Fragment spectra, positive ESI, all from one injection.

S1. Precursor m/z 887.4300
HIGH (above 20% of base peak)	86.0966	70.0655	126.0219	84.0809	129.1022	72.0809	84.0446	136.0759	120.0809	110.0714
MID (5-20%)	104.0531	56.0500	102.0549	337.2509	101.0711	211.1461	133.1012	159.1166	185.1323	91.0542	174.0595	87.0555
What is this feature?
Small ions: 159.1166 C12H15+, 136.0759 C8H10NO+, 133.1012 C10H13+, 120.0809 C8H10N+, 110.0714 C5H8N3+, 102.0549 C4H8NO2+, 101.0711 C4H9N2O+, 91.0542 C7H7+, 87.0555 C3H7N2O+, 86.0966 C5H12N+, 84.0809 C5H10N+, 84.0446 C4H6NO+, 72.0809 C4H10N+, 70.0655 C4H8N+, 56.0500 C3H6N+. Commonly read as 136.0759 (tyrosine immonium), 120.0809 (phenylalanine immonium), 110.0714 (histidine immonium), though other structures fit. No confident formula. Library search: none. Eluted at 4.2 min.

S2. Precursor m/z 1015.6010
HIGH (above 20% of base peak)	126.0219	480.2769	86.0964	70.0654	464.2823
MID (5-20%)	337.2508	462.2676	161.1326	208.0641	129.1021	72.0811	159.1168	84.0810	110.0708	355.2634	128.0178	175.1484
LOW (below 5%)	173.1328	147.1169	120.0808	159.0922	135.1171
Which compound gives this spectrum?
Small ions: 161.1326 C12H17+, 159.1168 C12H15+, 110.0708 C5H8N3+, 86.0964 C5H12N+, 84.0810 C5H10N+, 72.0811 C4H10N+, 70.0654 C4H8N+. Commonly read as 86.0964 (leucine or isoleucine immonium), 70.0654 (proline immonium), though other structures fit. No confident formula. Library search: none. Eluted at 3.9 min.

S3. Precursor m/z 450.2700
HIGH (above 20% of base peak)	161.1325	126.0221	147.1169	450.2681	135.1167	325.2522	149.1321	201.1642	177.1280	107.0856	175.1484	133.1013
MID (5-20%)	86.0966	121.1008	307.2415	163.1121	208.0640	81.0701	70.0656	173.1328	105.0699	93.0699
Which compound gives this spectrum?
Small ions: 173.1328 C13H17+, 163.1121 C11H15O+, 161.1325 C12H17+, 149.1321 C11H17+, 147.1169 C11H15+, 135.1167 C10H15+, 133.1013 C10H13+, 121.1008 C9H13+, 107.0856 C8H11+, 105.0699 C8H9+, 93.0699 C7H9+, 86.0966 C5H12N+, 81.0701 C6H9+, 70.0656 C4H8N+. Commonly read as 86.0966 (leucine or isoleucine immonium), though other structures fit. No confident formula. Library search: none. Eluted at 4.2 min.

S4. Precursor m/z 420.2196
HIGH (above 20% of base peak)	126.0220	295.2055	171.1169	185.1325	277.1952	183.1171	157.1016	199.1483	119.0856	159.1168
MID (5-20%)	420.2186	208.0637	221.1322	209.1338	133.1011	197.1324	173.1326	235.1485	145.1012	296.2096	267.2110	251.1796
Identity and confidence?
Formula candidates: C23H34NO4S+ (score 0.88, explains 93%). Top candidate: [M+H]+ of C23H33NO4S. Under C23H34NO4S+: fragment formulas: 295.2055 C21H27O+, 277.1952 C21H25+, 267.2110 C20H27+, 251.1796 C19H23+, 235.1485 C18H19+, 221.1322 C17H17+, 208.0637 C7H14NO4S+, 199.1483 C15H19+, 197.1324 C15H17+, 185.1325 C14H17+, 183.1171 C14H15+, 173.1326 C13H17+, 171.1169 C13H15+, 159.1168 C12H15+, 157.1016 C12H13+, 145.1012 C11H13+, 133.1011 C10H13+, 126.0220 C2H8NO3S+, 119.0856 C9H11+. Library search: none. Eluted at 4.0 min.

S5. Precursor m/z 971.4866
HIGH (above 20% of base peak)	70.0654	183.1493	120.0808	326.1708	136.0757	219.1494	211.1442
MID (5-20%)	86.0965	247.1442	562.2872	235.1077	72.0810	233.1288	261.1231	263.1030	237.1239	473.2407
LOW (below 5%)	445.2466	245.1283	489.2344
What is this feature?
Likely formula C50H66N8O12 ([M+H]+, ion C50H67N8O12+). Eluted at 3.9 min.
Annotated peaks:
- 326.1708 C15H24N3O5+
- 261.1231 C14H17N2O3+
- 247.1442 C14H19N2O2+
- 245.1283 C14H17N2O2+
- 237.1239 C12H17N2O3+
- 235.1077 C12H15N2O3+
- 233.1288 C13H17N2O2+
- 219.1494 C13H19N2O+
- 211.1442 C11H19N2O2+
- 183.1493 C10H19N2O+
- 136.0757 C8H10NO+
- 120.0808 C8H10N+
- 86.0965 C5H12N+
- 72.0810 C4H10N+
- 70.0654 C4H8N+

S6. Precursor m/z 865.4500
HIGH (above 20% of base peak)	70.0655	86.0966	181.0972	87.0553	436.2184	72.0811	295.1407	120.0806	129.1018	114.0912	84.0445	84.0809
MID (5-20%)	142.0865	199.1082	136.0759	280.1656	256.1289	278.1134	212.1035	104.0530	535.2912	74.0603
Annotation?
Small ions: 142.0865 C7H12NO2+, 136.0759 C8H10NO+, 120.0806 C8H10N+, 114.0912 C6H12NO+, 87.0553 C3H7N2O+, 86.0966 C5H12N+, 84.0809 C5H10N+, 84.0445 C4H6NO+, 74.0603 C3H8NO+, 72.0811 C4H10N+, 70.0655 C4H8N+. Commonly read as 120.0806 (phenylalanine immonium), 86.0966 (leucine or isoleucine immonium), 84.0809 (lysine or pipecolate immonium), though other structures fit. No confident formula. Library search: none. Eluted at 4.2 min.

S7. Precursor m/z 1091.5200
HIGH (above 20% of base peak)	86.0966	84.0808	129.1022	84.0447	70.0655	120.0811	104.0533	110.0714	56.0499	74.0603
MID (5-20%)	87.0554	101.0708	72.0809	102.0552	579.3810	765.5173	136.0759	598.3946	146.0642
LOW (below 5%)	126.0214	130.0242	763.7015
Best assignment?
Small ions: 136.0759 C8H10NO+, 120.0811 C8H10N+, 110.0714 C5H8N3+, 102.0552 C4H8NO2+, 101.0708 C4H9N2O+, 87.0554 C3H7N2O+, 86.0966 C5H12N+, 84.0808 C5H10N+, 84.0447 C4H6NO+, 74.0603 C3H8NO+, 72.0809 C4H10N+, 70.0655 C4H8N+, 56.0499 C3H6N+. Commonly read as 120.0811 (phenylalanine immonium), 110.0714 (histidine immonium), 86.0966 (leucine or isoleucine immonium), though other structures fit. No confident formula. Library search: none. Eluted at 4.1 min.

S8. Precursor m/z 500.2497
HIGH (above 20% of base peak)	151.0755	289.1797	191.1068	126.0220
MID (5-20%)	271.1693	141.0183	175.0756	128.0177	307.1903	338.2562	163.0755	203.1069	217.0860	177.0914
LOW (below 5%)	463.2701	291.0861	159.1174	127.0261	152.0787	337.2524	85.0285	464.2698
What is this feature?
Likely formula C24H34O10 ([M+NH4]+, ion C24H38NO10+). Eluted at 4.2 min.
Annotated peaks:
- 307.1903 C18H27O4+
- 289.1797 C18H25O3+
- 271.1693 C18H23O2+
- 217.0860 C13H13O3+
- 203.1069 C13H15O2+
- 191.1068 C12H15O2+
- 177.0914 C11H13O2+
- 175.0756 C11H11O2+
- 163.0755 C10H11O2+
- 151.0755 C9H11O2+
- 141.0183 C6H5O4+

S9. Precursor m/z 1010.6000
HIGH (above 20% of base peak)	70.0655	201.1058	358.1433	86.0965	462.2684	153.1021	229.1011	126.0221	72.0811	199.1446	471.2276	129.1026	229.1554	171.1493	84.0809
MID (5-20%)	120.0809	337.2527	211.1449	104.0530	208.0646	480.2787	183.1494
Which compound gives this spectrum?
Small ions: 171.1493 C9H19N2O+, 153.1021 C8H13N2O+, 120.0809 C8H10N+, 86.0965 C5H12N+, 84.0809 C5H10N+, 72.0811 C4H10N+, 70.0655 C4H8N+. Commonly read as 120.0809 (phenylalanine immonium), 86.0965 (leucine or isoleucine immonium), 84.0809 (lysine or pipecolate immonium), though other structures fit. No confident formula. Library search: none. Eluted at 4.1 min.

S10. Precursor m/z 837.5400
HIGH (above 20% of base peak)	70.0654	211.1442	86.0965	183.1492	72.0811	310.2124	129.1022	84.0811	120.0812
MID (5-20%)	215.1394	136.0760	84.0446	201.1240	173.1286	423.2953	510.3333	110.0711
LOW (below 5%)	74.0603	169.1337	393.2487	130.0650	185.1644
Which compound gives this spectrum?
Tentative composition C41H73N8O10+. Eluted at 3.9 min.
Annotated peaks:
- 510.3333 C30H44N3O4+
- 310.2124 C16H28N3O3+
- 215.1394 C10H19N2O3+
- 211.1442 C11H19N2O2+
- 201.1240 C9H17N2O3+
- 185.1644 C10H21N2O+
- 183.1492 C10H19N2O+
- 173.1286 C8H17N2O2+
- 169.1337 C9H17N2O+
- 136.0760 C8H10NO+
- 130.0650 C9H8N+
- 120.0812 C8H10N+
- 110.0711 C5H8N3+
- 86.0965 C5H12N+
- 84.0811 C5H10N+
- 84.0446 C4H6NO+
- 74.0603 C3H8NO+
- 72.0811 C4H10N+
- 70.0654 C4H8N+

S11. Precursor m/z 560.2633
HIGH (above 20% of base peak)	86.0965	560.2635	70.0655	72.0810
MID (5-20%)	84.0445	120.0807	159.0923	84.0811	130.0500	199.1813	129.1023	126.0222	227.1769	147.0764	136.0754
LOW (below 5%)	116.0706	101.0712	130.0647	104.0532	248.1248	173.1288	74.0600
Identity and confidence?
Small ions: 159.0923 C10H11N2+, 147.0764 C5H11N2O3+, 136.0754 C8H10NO+, 130.0500 C5H8NO3+, 120.0807 C8H10N+, 86.0965 C5H12N+, 84.0811 C5H10N+, 84.0445 C4H6NO+, 72.0810 C4H10N+, 70.0655 C4H8N+. Commonly read as 159.0923 (tryptophan immonium), 120.0807 (phenylalanine immonium), 86.0965 (leucine or isoleucine immonium), though other structures fit. No confident formula. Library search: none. Eluted at 3.9 min.

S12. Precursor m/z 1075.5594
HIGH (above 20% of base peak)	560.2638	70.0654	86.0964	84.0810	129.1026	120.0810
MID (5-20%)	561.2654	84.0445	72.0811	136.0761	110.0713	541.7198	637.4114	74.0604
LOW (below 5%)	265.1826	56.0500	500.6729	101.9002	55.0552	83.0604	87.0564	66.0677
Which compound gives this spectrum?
Small ions: 136.0761 C8H10NO+, 120.0810 C8H10N+, 110.0713 C5H8N3+, 86.0964 C5H12N+, 84.0810 C5H10N+, 84.0445 C4H6NO+, 74.0604 C3H8NO+, 72.0811 C4H10N+, 70.0654 C4H8N+. Commonly read as 120.0810 (phenylalanine immonium), 86.0964 (leucine or isoleucine immonium), 84.0810 (lysine or pipecolate immonium), though other structures fit. No confident formula. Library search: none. Eluted at 4.2 min.

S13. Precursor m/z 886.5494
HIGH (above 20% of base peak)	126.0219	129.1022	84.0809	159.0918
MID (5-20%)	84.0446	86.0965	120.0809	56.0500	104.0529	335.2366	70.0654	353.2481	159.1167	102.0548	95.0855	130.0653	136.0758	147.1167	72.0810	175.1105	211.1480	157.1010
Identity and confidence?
Small ions: 159.1167 C12H15+, 159.0918 C10H11N2+, 157.1010 C12H13+, 147.1167 C11H15+, 136.0758 C8H10NO+, 130.0653 C9H8N+, 120.0809 C8H10N+, 102.0548 C4H8NO2+, 95.0855 C7H11+, 86.0965 C5H12N+, 84.0809 C5H10N+, 84.0446 C4H6NO+, 72.0810 C4H10N+, 70.0654 C4H8N+, 56.0500 C3H6N+. Commonly read as 159.0918 (tryptophan immonium), 120.0809 (phenylalanine immonium), 86.0965 (leucine or isoleucine immonium), though other structures fit. No confident formula. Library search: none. Eluted at 3.9 min.

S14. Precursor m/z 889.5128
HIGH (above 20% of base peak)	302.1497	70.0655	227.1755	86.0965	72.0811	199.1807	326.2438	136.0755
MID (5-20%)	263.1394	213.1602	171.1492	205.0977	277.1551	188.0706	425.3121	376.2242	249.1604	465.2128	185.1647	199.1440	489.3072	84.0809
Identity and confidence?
Likely formula C47H68N8O9 ([M+H]+, ion C47H69N8O9+). This scan alone may not settle the call. Eluted at 4.1 min.
Candidates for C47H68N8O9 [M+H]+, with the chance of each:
- CC(C)CC(N)C(=O)NC(CC(C)C)C(=O)NC(C(=O)NC(C(=O)NC(Cc1ccc(O)cc1)C(=O)N1CCCC1C(=O)NC(Cc1c[nH]c2ccccc12)C(=O)O)C(C)C)C(C)C: 0.38
- none of these: 0.62
Annotated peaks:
- 326.2438 C17H32N3O3+
- 302.1497 C16H20N3O3+
- 277.1551 C15H21N2O3+
- 263.1394 C14H19N2O3+
- 249.1604 C14H21N2O2+
- 227.1755 C12H23N2O2+
- 213.1602 C11H21N2O2+
- 205.0977 C11H13N2O2+
- 199.1807 C11H23N2O+
- 199.1440 C10H19N2O2+
- 188.0706 C11H10NO2+
- 185.1647 C10H21N2O+
- 171.1492 C9H19N2O+
- 136.0755 C8H10NO+
- 86.0965 C5H12N+
- 84.0809 C5H10N+
- 72.0811 C4H10N+
- 70.0655 C4H8N+

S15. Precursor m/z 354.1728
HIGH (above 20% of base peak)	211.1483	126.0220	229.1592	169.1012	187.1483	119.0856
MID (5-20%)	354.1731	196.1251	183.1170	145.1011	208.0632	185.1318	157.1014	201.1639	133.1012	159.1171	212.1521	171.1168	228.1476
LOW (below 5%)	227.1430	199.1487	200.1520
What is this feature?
Formula candidates: C18H28NO4S+ (score 0.85, explains 94%). Top candidate: [M+H]+ of C18H27NO4S. Under C18H28NO4S+: fragments: 229.1592 C16H21O+, 227.1430 C16H19O+, 211.1483 C16H19+, 208.0632 C7H14NO4S+, 201.1639 C15H21+, 199.1487 C15H19+, 187.1483 C14H19+, 185.1318 C14H17+, 183.1170 C14H15+, 171.1168 C13H15+, 169.1012 C13H13+, 159.1171 C12H15+, 157.1014 C12H13+, 145.1011 C11H13+, 133.1012 C10H13+, 126.0220 C2H8NO3S+, 119.0856 C9H11+. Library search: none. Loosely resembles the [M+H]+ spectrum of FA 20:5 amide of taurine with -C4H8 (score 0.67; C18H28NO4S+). Eluted at 4.0 min.

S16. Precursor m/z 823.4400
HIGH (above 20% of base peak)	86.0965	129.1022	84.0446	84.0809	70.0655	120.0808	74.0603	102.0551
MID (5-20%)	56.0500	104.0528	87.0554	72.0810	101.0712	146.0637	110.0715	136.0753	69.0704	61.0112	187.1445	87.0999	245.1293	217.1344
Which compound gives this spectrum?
Small ions: 120.0808 C8H10N+, 110.0715 C5H8N3+, 102.0551 C4H8NO2+, 101.0712 C4H9N2O+, 87.0554 C3H7N2O+, 86.0965 C5H12N+, 84.0809 C5H10N+, 84.0446 C4H6NO+, 74.0603 C3H8NO+, 72.0810 C4H10N+, 70.0655 C4H8N+, 69.0704 C5H9+, 56.0500 C3H6N+. Commonly read as 120.0808 (phenylalanine immonium), 86.0965 (leucine or isoleucine immonium), 84.0809 (lysine or pipecolate immonium), though other structures fit. No confident formula. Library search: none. Eluted at 4.2 min.

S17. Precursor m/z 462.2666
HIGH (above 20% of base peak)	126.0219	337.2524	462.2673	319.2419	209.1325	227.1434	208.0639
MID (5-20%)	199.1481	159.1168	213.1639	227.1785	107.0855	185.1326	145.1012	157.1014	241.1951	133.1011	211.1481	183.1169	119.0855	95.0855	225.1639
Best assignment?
Tentative composition C26H40NO4S+. May be an in-source fragment. Eluted at 4.1 min.
Annotated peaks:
- 462.2673 C26H40NO4S+ (precursor)
- 337.2524 C24H33O+
- 319.2419 C24H31+
- 241.1951 C18H25+
- 227.1785 C17H23+
- 227.1434 C16H19O+
- 225.1639 C17H21+
- 213.1639 C16H21+
- 211.1481 C16H19+
- 209.1325 C16H17+
- 208.0639 C7H14NO4S+
- 199.1481 C15H19+
- 185.1326 C14H17+
- 183.1169 C14H15+
- 159.1168 C12H15+
- 157.1014 C12H13+
- 145.1012 C11H13+
- 133.1011 C10H13+
- 126.0219 C2H8NO3S+
- 119.0855 C9H11+
- 107.0855 C8H11+
- 95.0855 C7H11+

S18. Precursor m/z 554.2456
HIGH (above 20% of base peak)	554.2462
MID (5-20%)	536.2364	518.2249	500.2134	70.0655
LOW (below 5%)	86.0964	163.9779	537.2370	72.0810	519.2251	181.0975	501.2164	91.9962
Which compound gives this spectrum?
Neutral losses: H2O to 536.2364, 2 H2O to 518.2249, 3 H2O to 500.2134. Small ions: 86.0964 C5H12N+, 72.0810 C4H10N+, 70.0655 C4H8N+. Commonly read as 86.0964 (leucine or isoleucine immonium), 70.0655 (proline immonium), though other structures fit. No confident formula. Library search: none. Eluted at 4.1 min.

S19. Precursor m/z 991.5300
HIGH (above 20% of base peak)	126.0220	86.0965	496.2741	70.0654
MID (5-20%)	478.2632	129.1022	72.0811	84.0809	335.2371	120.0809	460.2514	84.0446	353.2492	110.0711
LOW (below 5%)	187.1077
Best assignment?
Small ions: 120.0809 C8H10N+, 110.0711 C5H8N3+, 86.0965 C5H12N+, 84.0809 C5H10N+, 84.0446 C4H6NO+, 72.0811 C4H10N+, 70.0654 C4H8N+. Commonly read as 86.0965 (leucine or isoleucine immonium), 70.0654 (proline immonium), though other structures fit. No confident formula. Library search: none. Eluted at 3.9 min.

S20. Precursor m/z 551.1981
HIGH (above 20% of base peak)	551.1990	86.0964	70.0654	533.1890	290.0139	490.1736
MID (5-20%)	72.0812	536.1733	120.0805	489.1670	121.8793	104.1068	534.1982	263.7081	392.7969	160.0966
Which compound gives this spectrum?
Neutral losses: H2O to 533.1890. Small ions: 160.0966 C7H14NO3+, 120.0805 C8H10N+, 104.1068 C5H14NO+, 86.0964 C5H12N+, 72.0812 C4H10N+, 70.0654 C4H8N+. Commonly read as 120.0805 (phenylalanine immonium), 104.1068 (choline), 86.0964 (leucine or isoleucine immonium), though other structures fit. Formula candidates: C27H32N2NaO9+ (score 0.30, explains 80%). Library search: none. Eluted at 4.0 min.

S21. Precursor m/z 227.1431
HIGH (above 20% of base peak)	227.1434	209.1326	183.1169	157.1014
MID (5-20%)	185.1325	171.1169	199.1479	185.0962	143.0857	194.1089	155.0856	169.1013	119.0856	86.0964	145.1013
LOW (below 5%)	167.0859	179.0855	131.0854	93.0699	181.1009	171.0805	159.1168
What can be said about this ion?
Neutral losses: H2O to 209.1326, CO to 199.1479, C2H2O to 185.1325, C3H6 to 185.0962. Small ions: 171.1169 C13H15+, 169.1013 C13H13+, 159.1168 C12H15+, 157.1014 C12H13+, 155.0856 C12H11+, 145.1013 C11H13+, 143.0857 C11H11+, 131.0854 C10H11+, 119.0856 C9H11+, 93.0699 C7H9+. No confident formula. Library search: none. Eluted at 4.0 min.

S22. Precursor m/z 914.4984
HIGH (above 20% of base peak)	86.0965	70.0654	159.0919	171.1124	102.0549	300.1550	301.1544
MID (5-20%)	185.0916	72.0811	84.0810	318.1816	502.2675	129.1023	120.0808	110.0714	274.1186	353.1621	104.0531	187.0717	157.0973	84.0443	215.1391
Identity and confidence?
Tentative composition C44H68N9O12+. This ion alone may not settle the call. Eluted at 3.9 min.
Annotated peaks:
- 318.1816 C17H24N3O3+
- 301.1544 C17H21N2O3+
- 300.1550 C13H22N3O5+
- 274.1186 C14H16N3O3+
- 215.1391 C10H19N2O3+
- 185.0916 C8H13N2O3+
- 171.1124 C8H15N2O2+
- 159.0919 C10H11N2+
- 157.0973 C7H13N2O2+
- 120.0808 C8H10N+
- 110.0714 C5H8N3+
- 102.0549 C4H8NO2+
- 86.0965 C5H12N+
- 84.0810 C5H10N+
- 84.0443 C4H6NO+
- 72.0811 C4H10N+
- 70.0654 C4H8N+

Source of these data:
Species: Mus musculus
Mass spectrometer: Q Exactive
Study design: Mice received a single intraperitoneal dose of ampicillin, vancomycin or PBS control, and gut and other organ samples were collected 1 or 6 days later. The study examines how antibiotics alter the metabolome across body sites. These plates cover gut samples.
Extract: methanol-water (1:1)
Material: duodenum
Method: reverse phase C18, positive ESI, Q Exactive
Data set: ABX 3D Mouse Plates 1-16
